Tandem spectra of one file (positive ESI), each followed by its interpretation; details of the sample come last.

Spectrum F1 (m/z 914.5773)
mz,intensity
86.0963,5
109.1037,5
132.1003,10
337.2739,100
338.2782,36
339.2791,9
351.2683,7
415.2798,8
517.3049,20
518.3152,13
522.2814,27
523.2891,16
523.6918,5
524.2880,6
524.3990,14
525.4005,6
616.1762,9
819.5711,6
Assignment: Fragments with one fitting formula: 86.0963 C5H12N+. No formula scored well. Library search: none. Retention time: 385 s.

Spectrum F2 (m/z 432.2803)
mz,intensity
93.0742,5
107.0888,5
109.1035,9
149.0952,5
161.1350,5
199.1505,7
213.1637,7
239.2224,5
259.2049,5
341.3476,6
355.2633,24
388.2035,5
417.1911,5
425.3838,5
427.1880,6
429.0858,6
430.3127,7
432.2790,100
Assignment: No formula scored well. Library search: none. Retention time: 336 s.

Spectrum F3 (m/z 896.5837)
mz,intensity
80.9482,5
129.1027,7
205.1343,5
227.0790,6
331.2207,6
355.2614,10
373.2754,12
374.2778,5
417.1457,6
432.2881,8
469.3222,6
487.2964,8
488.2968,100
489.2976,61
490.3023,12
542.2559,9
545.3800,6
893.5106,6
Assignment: Fragments with one fitting formula: 129.1027 C6H13N2O+. No formula scored well. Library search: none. Retention time: 307 s.

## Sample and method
Source: Mus musculus
Mass spectrometer: maXis
Preparation in this study: Tissue and swab extracts in ethanol-water (9:1) or methanol-water (1:1) with sulfa drug internal standards; reverse phase C18 LC-MS, ESI positive, maXis impact HD QTOF.
Sex: female
Genotype: specific pathogen free
Method: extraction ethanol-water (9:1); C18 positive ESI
Health: healthy
Extract: ethanol-water (9:1)
Study: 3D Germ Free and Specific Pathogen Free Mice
